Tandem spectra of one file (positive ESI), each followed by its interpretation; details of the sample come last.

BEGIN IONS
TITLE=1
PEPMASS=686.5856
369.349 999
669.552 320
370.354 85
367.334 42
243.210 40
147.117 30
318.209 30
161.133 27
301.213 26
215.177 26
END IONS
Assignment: Ion formula C47H76NO2+; adduct and structure open. It comes off at 538 s.

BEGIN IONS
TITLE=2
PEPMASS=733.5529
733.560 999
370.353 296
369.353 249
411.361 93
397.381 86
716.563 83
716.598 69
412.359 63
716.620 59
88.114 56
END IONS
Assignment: Unassigned. It comes off at 572 s.

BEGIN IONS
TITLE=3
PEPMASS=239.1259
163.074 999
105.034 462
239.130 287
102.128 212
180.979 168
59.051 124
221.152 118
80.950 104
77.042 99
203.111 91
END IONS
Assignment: Ion C13H19O4+, likely [M+H]+ of C13H18O4; structure open. It comes off at 712 s.

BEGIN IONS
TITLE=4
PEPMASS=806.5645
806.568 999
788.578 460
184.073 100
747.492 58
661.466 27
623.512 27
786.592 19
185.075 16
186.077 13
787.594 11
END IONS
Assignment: Tentative composition C46H81NO8P+. It comes off at 312 s.

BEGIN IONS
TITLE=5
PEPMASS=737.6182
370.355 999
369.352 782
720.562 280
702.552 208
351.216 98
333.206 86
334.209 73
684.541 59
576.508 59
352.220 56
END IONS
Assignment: Tentative composition C47H81N2O4+. Another ion of the same compound would help confirm this. It comes off at 454 s.

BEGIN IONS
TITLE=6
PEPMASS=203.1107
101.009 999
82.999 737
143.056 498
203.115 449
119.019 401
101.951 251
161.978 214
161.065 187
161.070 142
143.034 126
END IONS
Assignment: Precursor loses C3H6 to 161.065. It comes off at 706 s.

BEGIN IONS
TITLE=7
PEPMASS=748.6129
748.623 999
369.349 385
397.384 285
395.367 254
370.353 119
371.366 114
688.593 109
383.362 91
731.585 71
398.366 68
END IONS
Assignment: Tentatively the lipid CE 22:6;O2 (C49H76O4, [M+NH4]+). What was isolated is the M+2 isotope of that ion. It comes off at 516 s.

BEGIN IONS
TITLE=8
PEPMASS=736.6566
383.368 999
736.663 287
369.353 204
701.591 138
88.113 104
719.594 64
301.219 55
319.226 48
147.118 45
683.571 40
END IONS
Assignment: Tentative formulas, best first: C49H86NO3+ 0.53. Assuming C49H86NO3+: peaks explained: 383.368 C28H47+, 369.353 C27H45+, 319.226 C20H31O3+, 301.219 C20H29O2+, 147.118 C11H15+. It comes off at 533 s.

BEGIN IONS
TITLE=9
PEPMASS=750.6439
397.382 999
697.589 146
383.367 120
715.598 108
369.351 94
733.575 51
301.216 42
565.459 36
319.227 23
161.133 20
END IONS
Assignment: Tentative formulas, best first: C41H89N3O6P+ 0.21. It comes off at 499 s.

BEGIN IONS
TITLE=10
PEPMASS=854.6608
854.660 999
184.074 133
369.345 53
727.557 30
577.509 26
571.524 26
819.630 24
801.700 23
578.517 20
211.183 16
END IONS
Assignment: Tentative composition C49H93NO8P+. It comes off at 477 s.

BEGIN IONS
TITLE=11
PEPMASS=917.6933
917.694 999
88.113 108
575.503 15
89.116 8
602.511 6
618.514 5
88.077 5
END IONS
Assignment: Ion formula C57H98KO6+; adduct and structure open. Another ion of the same compound would help confirm this. It comes off at 608 s.

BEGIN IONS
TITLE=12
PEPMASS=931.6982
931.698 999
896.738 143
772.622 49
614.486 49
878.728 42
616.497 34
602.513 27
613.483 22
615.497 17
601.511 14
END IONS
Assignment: Tentative composition C57H96NaO8+. Another ion of the same compound would help confirm this. It comes off at 508 s.

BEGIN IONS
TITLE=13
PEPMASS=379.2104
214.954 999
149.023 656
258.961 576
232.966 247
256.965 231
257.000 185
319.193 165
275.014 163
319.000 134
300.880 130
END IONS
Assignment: Not annotated. It comes off at 785 s.

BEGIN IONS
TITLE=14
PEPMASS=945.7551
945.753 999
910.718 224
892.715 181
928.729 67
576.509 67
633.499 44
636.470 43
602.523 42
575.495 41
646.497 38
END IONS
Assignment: Precursor loses NH3 to 928.729, H2O + NH3 to 910.718. It comes off at 477 s.

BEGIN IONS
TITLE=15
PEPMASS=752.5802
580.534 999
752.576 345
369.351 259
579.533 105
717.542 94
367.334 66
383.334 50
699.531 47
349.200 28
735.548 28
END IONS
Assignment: Tentative composition C47H78NO6+. This scan alone may not settle the call. It comes off at 382 s.

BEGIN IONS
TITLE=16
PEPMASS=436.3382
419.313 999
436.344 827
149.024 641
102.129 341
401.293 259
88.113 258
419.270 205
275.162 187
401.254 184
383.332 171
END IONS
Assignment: Precursor loses NH3 to 419.313. Low-mass fragments fit 102.129 C6H16N+, 88.113 C5H14N+. It comes off at 713 s.

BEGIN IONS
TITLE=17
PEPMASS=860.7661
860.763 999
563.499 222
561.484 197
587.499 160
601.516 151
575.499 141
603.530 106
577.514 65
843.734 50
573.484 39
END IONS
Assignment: Ion formula C54H102NO6+; adduct and structure open. This scan alone may not settle the call. It comes off at 623 s.

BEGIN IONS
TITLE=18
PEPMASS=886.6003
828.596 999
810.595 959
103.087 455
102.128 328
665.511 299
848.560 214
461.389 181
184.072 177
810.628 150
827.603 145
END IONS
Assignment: Low-mass fragments fit 103.087 C4H11N2O+, 102.128 C6H16N+. It comes off at 343 s.

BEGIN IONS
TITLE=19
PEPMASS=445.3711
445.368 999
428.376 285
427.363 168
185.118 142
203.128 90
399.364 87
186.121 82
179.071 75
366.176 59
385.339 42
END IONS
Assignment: Precursor loses H2O to 427.363. It comes off at 336 s.

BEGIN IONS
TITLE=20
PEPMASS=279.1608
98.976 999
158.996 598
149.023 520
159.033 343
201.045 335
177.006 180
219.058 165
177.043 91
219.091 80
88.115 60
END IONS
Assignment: Likely calcium adduct ion: CaC10H27N2O4+. It comes off at 525 s.

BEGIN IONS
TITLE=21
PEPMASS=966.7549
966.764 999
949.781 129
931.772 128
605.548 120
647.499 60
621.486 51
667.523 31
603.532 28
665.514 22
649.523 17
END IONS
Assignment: Tentative composition C63H100NO6+. Class: Glycerolipids. It comes off at 586 s.

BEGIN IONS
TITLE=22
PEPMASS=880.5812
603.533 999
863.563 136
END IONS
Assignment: Probably PI 36:2, C45H83O13P, as [M+NH4]+. This scan alone may not settle the call. It comes off at 353 s.

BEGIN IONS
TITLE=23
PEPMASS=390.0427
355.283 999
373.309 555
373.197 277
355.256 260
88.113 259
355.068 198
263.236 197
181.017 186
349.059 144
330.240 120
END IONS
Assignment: Low-mass fragments fit 88.113 C5H14N+. It comes off at 738 s.

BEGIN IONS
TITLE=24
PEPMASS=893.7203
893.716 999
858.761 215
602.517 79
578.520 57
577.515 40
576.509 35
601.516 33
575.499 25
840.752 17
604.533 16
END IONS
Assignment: Ion formula C55H98NaO7+; adduct and structure open. Another ion of the same compound would help confirm this. It comes off at 570 s.

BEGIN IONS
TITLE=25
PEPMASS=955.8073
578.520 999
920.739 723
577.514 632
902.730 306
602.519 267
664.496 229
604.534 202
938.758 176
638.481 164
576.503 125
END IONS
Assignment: Tentative composition C59H107N2O7+. Another ion of the same compound would help confirm this. It comes off at 540 s.

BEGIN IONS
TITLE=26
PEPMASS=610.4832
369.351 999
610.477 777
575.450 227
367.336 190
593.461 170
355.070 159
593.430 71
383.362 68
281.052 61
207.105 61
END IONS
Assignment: Precursor loses NH3 to 593.461, H2O + NH3 to 575.450. It comes off at 395 s.

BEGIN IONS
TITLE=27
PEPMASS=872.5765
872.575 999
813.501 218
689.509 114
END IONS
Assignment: Probably PC 40:6;O, C48H84NO9P, as [M+Na]+. It comes off at 317 s.

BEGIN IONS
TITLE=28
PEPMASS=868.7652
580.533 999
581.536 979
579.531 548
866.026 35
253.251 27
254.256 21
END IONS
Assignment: Tentative composition C53H103O8+. What was isolated is the M+1 isotope of that ion. It comes off at 655 s.

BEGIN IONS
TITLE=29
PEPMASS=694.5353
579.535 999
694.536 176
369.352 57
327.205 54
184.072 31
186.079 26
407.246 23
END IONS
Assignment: Ion formula C37H77NO8P+; adduct and structure open. It comes off at 387 s.

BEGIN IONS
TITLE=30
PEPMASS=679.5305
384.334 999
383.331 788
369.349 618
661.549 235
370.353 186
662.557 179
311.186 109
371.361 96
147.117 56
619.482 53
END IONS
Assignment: Tentative formulas, best first: C38H71N4O6+ 0.10. Low-mass fragments fit 147.117 C11H15+. It comes off at 453 s.

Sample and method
Organism or sample type: Rattus norvegicus
Sample metadata: feeding state: Fed; method: reversed phase LC-QTOF; genotype: high capacity runner; material: plasma; time: 52 weeks of diet; treatment: caloric restriction 40%
Project: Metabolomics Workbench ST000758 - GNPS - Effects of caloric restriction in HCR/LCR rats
